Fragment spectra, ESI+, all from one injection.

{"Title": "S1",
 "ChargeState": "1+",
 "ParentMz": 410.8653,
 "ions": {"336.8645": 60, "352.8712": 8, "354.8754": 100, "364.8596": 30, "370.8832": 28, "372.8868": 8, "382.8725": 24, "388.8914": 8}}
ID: Likely inorganic or metal-containing ion. It comes off at 48 s.

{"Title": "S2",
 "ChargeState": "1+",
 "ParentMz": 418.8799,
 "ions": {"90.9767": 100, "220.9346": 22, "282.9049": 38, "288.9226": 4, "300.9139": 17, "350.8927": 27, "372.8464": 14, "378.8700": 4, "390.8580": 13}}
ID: Likely inorganic or metal-containing ion. It comes off at 49 s.

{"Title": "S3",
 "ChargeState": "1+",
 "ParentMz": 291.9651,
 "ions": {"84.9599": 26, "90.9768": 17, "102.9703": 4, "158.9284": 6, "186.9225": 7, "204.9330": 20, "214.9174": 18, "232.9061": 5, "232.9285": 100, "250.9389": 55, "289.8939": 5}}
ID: Likely inorganic or metal-containing ion. It comes off at 49 s.

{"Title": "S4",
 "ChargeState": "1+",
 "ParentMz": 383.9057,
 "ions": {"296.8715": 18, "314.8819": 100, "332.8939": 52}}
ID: Likely inorganic or metal-containing ion. It comes off at 50 s.

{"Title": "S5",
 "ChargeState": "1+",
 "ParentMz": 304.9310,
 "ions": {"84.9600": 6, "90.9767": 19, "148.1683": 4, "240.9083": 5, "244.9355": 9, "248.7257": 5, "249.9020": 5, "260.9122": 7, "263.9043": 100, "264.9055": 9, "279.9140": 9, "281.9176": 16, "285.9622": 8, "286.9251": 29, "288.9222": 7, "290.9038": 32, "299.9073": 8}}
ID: Likely inorganic or metal-containing ion. It comes off at 52 s.

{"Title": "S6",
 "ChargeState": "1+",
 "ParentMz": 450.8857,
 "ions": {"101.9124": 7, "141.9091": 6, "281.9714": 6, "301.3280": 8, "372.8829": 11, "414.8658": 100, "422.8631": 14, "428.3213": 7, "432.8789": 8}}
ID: Likely inorganic or metal-containing ion. It comes off at 53 s.

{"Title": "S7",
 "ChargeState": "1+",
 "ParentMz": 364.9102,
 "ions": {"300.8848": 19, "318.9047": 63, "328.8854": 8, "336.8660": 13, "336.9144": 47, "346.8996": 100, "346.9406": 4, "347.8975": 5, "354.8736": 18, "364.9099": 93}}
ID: Likely inorganic or metal-containing ion. It comes off at 55 s.

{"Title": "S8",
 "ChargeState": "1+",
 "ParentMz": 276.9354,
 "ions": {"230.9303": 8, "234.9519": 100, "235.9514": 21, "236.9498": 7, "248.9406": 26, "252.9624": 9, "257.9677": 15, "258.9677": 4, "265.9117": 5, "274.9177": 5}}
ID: Likely inorganic or metal-containing ion. It comes off at 58 s.

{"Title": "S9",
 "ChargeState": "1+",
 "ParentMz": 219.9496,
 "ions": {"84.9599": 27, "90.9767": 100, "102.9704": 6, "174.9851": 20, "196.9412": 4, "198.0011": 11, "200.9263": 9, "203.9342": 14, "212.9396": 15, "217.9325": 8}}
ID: Likely inorganic or metal-containing ion. It comes off at 63 s.

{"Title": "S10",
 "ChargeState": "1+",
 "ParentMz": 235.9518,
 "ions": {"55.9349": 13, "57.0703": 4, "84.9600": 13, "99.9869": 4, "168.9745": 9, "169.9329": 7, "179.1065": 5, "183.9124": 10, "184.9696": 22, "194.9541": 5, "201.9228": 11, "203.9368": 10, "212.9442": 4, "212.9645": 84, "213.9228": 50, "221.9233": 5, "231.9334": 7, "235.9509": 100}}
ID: Likely inorganic or metal-containing ion. It comes off at 65 s.

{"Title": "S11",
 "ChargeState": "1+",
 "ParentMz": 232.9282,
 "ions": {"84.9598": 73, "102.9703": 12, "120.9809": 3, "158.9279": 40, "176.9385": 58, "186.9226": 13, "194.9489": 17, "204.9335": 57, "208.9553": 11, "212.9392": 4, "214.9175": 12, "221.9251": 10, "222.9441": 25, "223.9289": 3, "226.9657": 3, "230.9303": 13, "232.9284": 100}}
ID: Likely inorganic or metal-containing ion. It comes off at 66 s.

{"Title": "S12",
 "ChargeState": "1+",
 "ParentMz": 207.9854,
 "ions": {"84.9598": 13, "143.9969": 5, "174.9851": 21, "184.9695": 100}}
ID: Likely inorganic or metal-containing ion. It comes off at 67 s.

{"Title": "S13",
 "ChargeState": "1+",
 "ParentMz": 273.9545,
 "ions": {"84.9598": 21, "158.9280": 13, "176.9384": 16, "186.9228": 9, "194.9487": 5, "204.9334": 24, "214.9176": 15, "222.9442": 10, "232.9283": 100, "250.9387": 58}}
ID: Likely inorganic or metal-containing ion. It comes off at 67 s.

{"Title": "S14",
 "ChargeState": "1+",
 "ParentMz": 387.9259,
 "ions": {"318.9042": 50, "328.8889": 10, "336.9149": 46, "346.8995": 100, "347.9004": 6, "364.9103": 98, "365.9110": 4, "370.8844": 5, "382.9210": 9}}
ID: Likely inorganic or metal-containing ion. It comes off at 67 s.

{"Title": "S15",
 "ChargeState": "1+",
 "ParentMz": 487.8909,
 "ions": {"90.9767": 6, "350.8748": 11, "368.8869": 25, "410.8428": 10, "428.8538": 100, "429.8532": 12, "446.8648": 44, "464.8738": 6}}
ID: Likely inorganic or metal-containing ion. It comes off at 68 s.

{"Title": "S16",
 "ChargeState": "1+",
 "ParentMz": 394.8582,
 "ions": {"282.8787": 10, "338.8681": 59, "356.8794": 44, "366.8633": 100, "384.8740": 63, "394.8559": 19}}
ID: Likely inorganic or metal-containing ion. It comes off at 68 s.

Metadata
Instrument: Q Exactive
Study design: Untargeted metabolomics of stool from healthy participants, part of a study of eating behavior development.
Run type: blank
Method: C18 RP-UHPLC, Q Exactive, positive mode
Project: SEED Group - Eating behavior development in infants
